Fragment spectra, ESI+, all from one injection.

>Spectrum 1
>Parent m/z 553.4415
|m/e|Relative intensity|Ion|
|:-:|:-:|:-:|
|133.0886|100||
|89.0616|71||
|177.1154|47||
|184.0755|29|C12H10NO+|
|551.3655|20||
|85.1019|14|C6H13+|
|333.1953|10||
|327.2068|9||
|104.1094|9||
|221.1444|8||
Call: Ion formula probably C28H61N2O8+. Another ion of the same compound would help confirm this. (p = 0.70). Retention 436 s.

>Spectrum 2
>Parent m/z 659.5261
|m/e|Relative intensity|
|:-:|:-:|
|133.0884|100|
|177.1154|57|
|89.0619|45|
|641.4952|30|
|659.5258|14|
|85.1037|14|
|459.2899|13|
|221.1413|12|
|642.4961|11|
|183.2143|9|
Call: Ion formula probably C39H72NaO6+. The call may need more than this one scan. Much of the strong signal is not assigned to this ion. Retention 438 s.

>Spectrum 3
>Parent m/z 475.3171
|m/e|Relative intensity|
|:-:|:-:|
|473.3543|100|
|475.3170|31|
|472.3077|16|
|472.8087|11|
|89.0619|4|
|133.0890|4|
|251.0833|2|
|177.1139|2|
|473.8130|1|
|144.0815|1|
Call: Ion formula probably C27H43N2O5+. The call may need more than this one scan. Much of the strong signal is not assigned to this ion. Retention 441 s.

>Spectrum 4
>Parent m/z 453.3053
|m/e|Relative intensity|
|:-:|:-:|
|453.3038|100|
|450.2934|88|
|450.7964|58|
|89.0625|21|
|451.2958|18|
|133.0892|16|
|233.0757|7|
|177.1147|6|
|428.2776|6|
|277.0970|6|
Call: Ion formula probably C22H45O9+. The call may need more than this one scan. Much of the strong signal is not assigned to this ion. Retention 441 s.

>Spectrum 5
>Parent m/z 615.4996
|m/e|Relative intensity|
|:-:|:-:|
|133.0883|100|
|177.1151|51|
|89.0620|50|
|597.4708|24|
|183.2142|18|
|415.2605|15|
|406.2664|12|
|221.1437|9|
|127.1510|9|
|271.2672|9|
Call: Ion formula probably C37H68NaO5+. The call may need more than this one scan. Much of the strong signal is not assigned to this ion. Retention 448 s.

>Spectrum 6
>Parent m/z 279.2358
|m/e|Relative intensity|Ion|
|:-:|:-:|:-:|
|95.0876|100|C7H11+|
|81.0726|69||
|109.1031|65|C8H13+|
|67.0558|38|C5H7+|
|123.1194|29||
|121.1022|14|C9H13+|
|131.0874|13|C10H11+|
|93.0737|13||
|149.1353|12||
|137.1340|10|C10H17+|
Call: Probably FA 18:3, C18H30O2, as [M+H]+. (p = 0.81). Retention 460 s.

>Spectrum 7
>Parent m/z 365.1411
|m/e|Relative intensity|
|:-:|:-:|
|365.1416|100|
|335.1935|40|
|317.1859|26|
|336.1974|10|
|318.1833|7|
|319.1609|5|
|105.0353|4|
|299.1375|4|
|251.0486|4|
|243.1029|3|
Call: Ion formula probably C20H22NaO5+. This scan alone may not settle the call. Retention 461 s.

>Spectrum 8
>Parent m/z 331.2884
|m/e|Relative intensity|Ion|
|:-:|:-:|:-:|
|95.0873|100|C7H11+|
|313.2781|53|C19H37O3+|
|109.1030|50|C8H13+|
|149.0619|47||
|239.2386|40|C16H31O+|
|81.0714|36|C6H9+|
|85.1030|35|C6H13+|
|71.0877|26||
|83.0881|18||
|257.2536|18||
Call: Tentatively the lipid MG 16:0 (C19H38O4, [M+H]+). (p = 0.64). Retention 475 s.

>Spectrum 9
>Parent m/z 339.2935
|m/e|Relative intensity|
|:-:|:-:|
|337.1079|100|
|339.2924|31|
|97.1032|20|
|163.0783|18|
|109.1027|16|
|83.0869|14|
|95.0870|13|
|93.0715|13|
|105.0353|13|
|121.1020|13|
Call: Ion formula probably C21H39O3+. This scan alone may not settle the call. Retention 480 s.

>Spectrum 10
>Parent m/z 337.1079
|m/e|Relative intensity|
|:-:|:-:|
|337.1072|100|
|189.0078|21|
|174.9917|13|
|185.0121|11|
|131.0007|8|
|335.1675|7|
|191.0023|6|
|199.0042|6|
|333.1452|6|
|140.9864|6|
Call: Ion formula probably C18H18NaO5+. This scan alone may not settle the call. Retention 483 s.

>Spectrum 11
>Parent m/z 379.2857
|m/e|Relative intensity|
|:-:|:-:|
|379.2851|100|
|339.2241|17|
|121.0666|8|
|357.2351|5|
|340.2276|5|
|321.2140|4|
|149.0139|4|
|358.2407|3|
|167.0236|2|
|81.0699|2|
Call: Ion formula probably C23H39O4+. This scan alone may not settle the call. Retention 484 s.

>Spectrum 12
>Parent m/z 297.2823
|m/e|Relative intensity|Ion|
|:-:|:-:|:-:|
|135.1183|100|C10H15+|
|121.1019|98|C9H13+|
|107.0873|82|C8H11+|
|149.1346|61|C11H17+|
|97.1034|58||
|81.0715|53|C6H9+|
|83.0883|50||
|95.0871|50|C7H11+|
|93.0713|46|C7H9+|
|97.0664|45|C6H9O+|
Call: Probably FA 18:1 methyl ester, C19H36O2, as [M+H]+. (p = 0.74). Retention 487 s.

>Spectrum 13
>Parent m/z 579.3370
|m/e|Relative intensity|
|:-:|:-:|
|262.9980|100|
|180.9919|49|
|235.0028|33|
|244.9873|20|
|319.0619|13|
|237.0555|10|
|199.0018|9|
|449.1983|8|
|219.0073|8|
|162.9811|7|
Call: Ion formula probably C28H52O10P+. This scan alone may not settle the call. Retention 493 s.

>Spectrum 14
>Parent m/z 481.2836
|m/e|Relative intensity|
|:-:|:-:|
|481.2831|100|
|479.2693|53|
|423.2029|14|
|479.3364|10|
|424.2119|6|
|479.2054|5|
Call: Ion formula probably C32H37N2O2+. This scan alone may not settle the call. Retention 495 s.

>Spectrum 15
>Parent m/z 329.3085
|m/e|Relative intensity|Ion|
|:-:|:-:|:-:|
|135.1181|100|C10H15+|
|121.1025|97|C9H13+|
|247.2448|66|C18H31+|
|107.0871|63|C8H11+|
|149.1346|62|C11H17+|
|83.0873|53|C6H11+|
|97.1026|52|C7H13+|
|95.0866|49|C7H11+|
|265.2552|42|C18H33O+|
|109.1028|41|C8H13+|
Call: Tentatively ethyl 9-hydroxyoctadecanoate, CCCCCCCCCC(O)CCCCCCCC(=O)OCC or a related isomer (C20H40O3, [M+H]+). (p = 0.51). Retention 506 s.
Ranked candidates for C20H40O3 [M+H]+: ethyl 18-hydroxyoctadecanoate, CCOC(=O)CCCCCCCCCCCCCCCCCO: 7%; ethyl 12-hydroxyoctadecanoate, CCCCCCC(O)CCCCCCCCCCC(=O)OCC: 5%; ethyl 10-hydroxyoctadecanoate, CCCCCCCCC(O)CCCCCCCCC(=O)OCC: 3%; ethyl 9-hydroxyoctadecanoate, CCCCCCCCCC(O)CCCCCCCC(=O)OCC: 3%; none of these: 82%

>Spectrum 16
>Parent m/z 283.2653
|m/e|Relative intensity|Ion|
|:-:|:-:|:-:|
|95.0864|100|C7H11+|
|121.1028|91|C9H13+|
|107.0880|71||
|83.0867|70|C6H11+|
|69.0716|70|C5H9+|
|149.1336|69|C11H17+|
|135.1176|64|C10H15+|
|102.0922|56||
|97.1022|52|C7H13+|
|88.0774|51||
Call: Ion formula probably C18H35O2+. This scan alone may not settle the call. (p = 0.70). Retention 512 s.

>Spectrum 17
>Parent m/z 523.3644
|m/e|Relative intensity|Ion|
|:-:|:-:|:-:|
|523.3650|100|precursor|
|521.3486|25||
|211.0957|15||
|313.2774|12|C19H37O3+|
|209.0821|10|C11H13O4+|
|309.2814|9|C20H37O2+|
|310.2826|5||
|267.1219|5||
|314.2776|3||
|217.1644|2||
Call: Ion formula probably C28H52NaO7+. (p = 0.81). Retention 513 s.

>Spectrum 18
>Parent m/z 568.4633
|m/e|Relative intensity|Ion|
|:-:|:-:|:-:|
|368.3558|100|C23H46NO2+|
|568.4626|36|precursor|
|369.3602|28||
|311.2975|23|C20H39O2+|
|123.1182|17|C9H15+|
|102.0921|8|C5H12NO+|
|312.3016|6||
|394.3728|5|C25H48NO2+|
|149.0608|4||
|370.3590|3||
Call: Ion C33H62NO6+, likely [M+H]+ of C33H61NO6; structure open. (p = 0.88). Retention 519 s.
Ranked candidates for C33H61NO6 [M+H]+: CCCCCCCCCCCCCCCCCC(=O)OCCN1C(C)(C)CC(OC(=O)CCC(=O)O)CC1(C)C (in silico): 22%; none of these: 78%

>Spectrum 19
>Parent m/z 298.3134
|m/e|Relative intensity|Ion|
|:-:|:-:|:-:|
|298.3134|100|precursor|
|256.2660|77|C16H34NO+|
|257.2688|14||
|102.0939|8||
|238.2557|3|C16H32N+|
|84.0850|3||
Call: Ion formula probably C19H40NO+. This scan alone may not settle the call. (p = 0.56). Retention 522 s.

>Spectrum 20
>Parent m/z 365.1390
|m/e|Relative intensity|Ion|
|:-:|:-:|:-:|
|365.1393|100|precursor|
|145.1024|67|C11H13+|
|159.1178|62|C12H15+|
|131.0862|30|C10H11+|
|95.0862|30|C7H11+|
|147.1176|30|C11H15+|
|109.1021|29|C8H13+|
|133.1022|28|C10H13+|
|157.1022|22|C12H13+|
|117.0726|21||
Call: Ion formula probably C22H21O5+. (p = 0.64). Retention 523 s.

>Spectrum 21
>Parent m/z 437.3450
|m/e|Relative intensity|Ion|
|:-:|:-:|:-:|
|437.3445|100|precursor|
|287.2392|8|C20H31O+|
|149.0975|6|C10H13O+|
|135.1176|5|C10H15+|
|423.3630|4||
|121.1021|4|C9H13+|
|177.1659|4|C13H21+|
|233.1924|4|C16H25O+|
|235.1705|4|C15H23O2+|
|109.1020|4|C8H13+|
Call: Ion formula probably C30H45O2+. Class: Prenol lipids. This scan alone may not settle the call. (p = 0.89). Retention 533 s.

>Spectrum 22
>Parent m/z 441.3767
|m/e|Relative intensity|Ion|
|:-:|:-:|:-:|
|441.3764|100|precursor|
|287.2386|11|C20H31O+|
|149.0973|6|C10H13O+|
|135.1185|5|C10H15+|
|233.1914|5|C16H25O+|
|177.1653|4|C13H21+|
|235.1707|4|C15H23O2+|
|123.1182|3|C9H15+|
|95.0864|3|C7H11+|
|438.3485|3||
Call: Ion formula probably C30H49O2+. This scan alone may not settle the call. (p = 0.82). Retention 535 s.
Ranked candidates for C30H48O2 [M+H]+: 11-oxo-alpha-amyrin, CC1CCC2(C)CCC3(C)C(=CC(=O)C4C5(C)CCC(O)C(C)(C)C5CCC43C)C2C1C: 11%; 11-oxo-beta-amyrin, CC1(C)CCC2(C)CCC3(C)C(=CC(=O)C4C5(C)CCC(O)C(C)(C)C5CCC43C)C2C1: 9%; none of these: 80%

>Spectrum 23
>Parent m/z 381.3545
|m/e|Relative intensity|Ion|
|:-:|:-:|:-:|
|145.1025|100|C11H13+|
|159.1180|88|C12H15+|
|381.3519|47|precursor|
|147.1170|47|C11H15+|
|133.1027|45|C10H13+|
|157.1028|35|C12H13+|
|105.0716|33|C8H9+|
|95.0872|33|C7H11+|
|173.1341|28|C13H17+|
|199.1486|27|C15H19+|
Call: Ion C28H45+, likely [M+H-2H2O]+ of C28H48O2; structure open. (p = 0.72). Retention 538 s.

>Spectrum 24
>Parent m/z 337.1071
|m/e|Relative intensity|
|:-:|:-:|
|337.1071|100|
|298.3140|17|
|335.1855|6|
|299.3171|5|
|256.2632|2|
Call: Ion formula probably C18H18NaO5+. This scan alone may not settle the call. Retention 544 s.

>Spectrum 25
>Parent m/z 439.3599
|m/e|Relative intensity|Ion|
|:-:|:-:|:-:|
|439.3607|100|precursor|
|301.2187|5|C20H29O2+|
|287.2398|4|C20H31O+|
|233.1911|4|C16H25O+|
|149.0978|4|C10H13O+|
|421.3498|4|C30H45O+|
|233.1555|3|C15H21O2+|
|121.1020|3|C9H13+|
|255.2322|3|C16H31O2+|
|137.1322|3|C10H17+|
Call: Ion formula probably C30H47O2+. (p = 0.83). Retention 545 s.

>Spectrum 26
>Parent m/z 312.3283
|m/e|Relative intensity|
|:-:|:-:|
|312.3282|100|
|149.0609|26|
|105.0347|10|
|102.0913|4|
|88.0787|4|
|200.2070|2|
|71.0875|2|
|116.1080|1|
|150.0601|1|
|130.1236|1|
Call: Ion C20H42NO+, likely [M+H]+ of C20H41NO; structure open. Retention 548 s.

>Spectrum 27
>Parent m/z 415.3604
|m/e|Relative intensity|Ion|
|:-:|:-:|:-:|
|415.3591|100|precursor|
|397.3503|24|C28H45O+|
|379.3369|15|C28H43+|
|95.0873|11|C7H11+|
|159.1169|11|C12H15+|
|147.1185|9|C11H15+|
|398.3509|9||
|145.1011|9|C11H13+|
|175.1128|8|C12H15O+|
|161.0967|7|C11H13O+|
Call: Ion C28H47O2+, likely [M+H]+ of C28H46O2; structure open. This scan alone may not settle the call. (p = 0.72). Retention 548 s.
Ranked candidates for C28H46O2 [M+H]+: CC(C)C(C)CCC(C)C1CCC2C3C(C=O)=C4CC(O)CCC4(C)C3CCC12C: 11%; CC(CCCC(C)(C)C)C1CCC2C3C(=O)C=C4CC(O)CCC4(C)C3CCC12C: 7%; 7-Ketocampesterol, CC(C)C(C)CCC(C)C1CCC2C3C(=O)C=C4CC(O)CCC4(C)C3CCC12C: 5%; none of these: 77%

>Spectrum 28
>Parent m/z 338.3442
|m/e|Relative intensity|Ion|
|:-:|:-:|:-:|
|338.3441|100|precursor|
|83.0871|97|C6H11+|
|97.1025|95|C7H13+|
|135.1176|90|C10H15+|
|121.1022|71|C9H13+|
|114.0922|64|C6H12NO+|
|95.0862|64|C7H11+|
|100.0769|62|C5H10NO+|
|149.1337|58|C11H17+|
|107.0864|55|C8H11+|
Call: Tentatively the lipid FA 22:1 amide (C22H43NO, [M+H]+). (p = 0.98). Retention 551 s.

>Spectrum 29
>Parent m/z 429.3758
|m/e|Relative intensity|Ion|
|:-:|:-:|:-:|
|429.3756|100|precursor|
|411.3651|23|C29H47O+|
|175.1126|14|C12H15O+|
|393.3540|9|C29H45+|
|95.0865|9|C7H11+|
|159.1177|8|C12H15+|
|412.3683|7||
|157.1016|7|C12H13+|
|109.1021|6|C8H13+|
|135.1177|6|C10H15+|
Call: Tentatively CCC(CCC(C)C1CCC2C3C(=O)C=C4CC(O)CCC4(C)C3CCC12C)C(C)C or a related isomer (C29H48O2, [M+H]+). Class: Steroids and steroid derivatives. (p = 0.51). Retention 564 s.
Ranked candidates for C29H48O2 [M+H]+: CCC(CCC(C)C1CCC2C3C(=O)C=C4CC(O)CCC4(C)C3CCC12C)C(C)C: 35%; CCC(CCC(C)C1CCC2C3C(C=O)=C4CC(O)CCC4(C)C3CCC12C)C(C)C: 7%; Stigmastane-3,6-dione, CCC(CCC(C)C1CCC2C3CC(=O)C4CC(=O)CCC4(C)C3CCC12C)C(C)C: 5%; none of these: 53%

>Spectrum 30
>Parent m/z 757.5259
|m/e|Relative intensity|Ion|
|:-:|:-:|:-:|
|757.5274|100|precursor|
|184.0740|17||
|447.2942|7|C20H45N2NaO5P+|
|563.3806|4||
|505.3393|4||
|389.2528|4||
|175.1332|4|C9H19O3+|
|117.0921|4|C6H13O2+|
|679.4636|3||
|621.4245|3||
Call: Ion formula probably C42H75N2NaO6P+. Another ion of the same compound would help confirm this. (p = 0.87). Retention 564 s.

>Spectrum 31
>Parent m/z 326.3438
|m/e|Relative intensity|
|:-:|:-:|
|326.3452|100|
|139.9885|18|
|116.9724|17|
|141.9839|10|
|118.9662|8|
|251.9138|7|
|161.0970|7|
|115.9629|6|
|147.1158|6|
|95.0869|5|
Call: Ion formula probably C21H44NO+. This scan alone may not settle the call. Retention 566 s.

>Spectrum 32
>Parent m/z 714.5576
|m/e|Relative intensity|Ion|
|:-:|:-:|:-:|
|262.2545|100|C18H32N+|
|516.4811|24|C34H62NO2+|
|263.2565|21||
|280.2642|13|C18H34NO+|
|534.4925|13|C34H64NO3+|
|250.2535|12|C17H32N+|
|535.4940|11|C38H63O+|
|711.5436|9||
|272.2593|9|C16H34NO2+|
|696.5516|9||
Call: Tentatively the lipid HexCer 34:2;O3 (C40H75NO9, [M+H]+). (p = 0.52). Retention 569 s.

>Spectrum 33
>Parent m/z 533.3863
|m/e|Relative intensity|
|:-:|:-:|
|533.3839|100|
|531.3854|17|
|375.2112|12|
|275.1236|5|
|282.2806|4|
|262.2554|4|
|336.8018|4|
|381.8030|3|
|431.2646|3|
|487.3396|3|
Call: Ion formula probably C30H54NaO6+. Another ion of the same compound would help confirm this. Retention 570 s.

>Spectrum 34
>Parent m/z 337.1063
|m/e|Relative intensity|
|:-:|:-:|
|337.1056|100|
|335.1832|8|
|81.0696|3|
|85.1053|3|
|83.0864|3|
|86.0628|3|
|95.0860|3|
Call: Ion formula probably C18H18NaO5+. This scan alone may not settle the call. Retention 577 s.

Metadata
Organism or sample type: Homo sapiens
Acquired on: maXis
Preparation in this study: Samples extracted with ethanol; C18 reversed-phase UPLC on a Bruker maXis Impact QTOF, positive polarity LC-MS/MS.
Material: feces
Method: C18 RP-UPLC maXis Impact positive mode
Clinical group: healthy late preterm infant
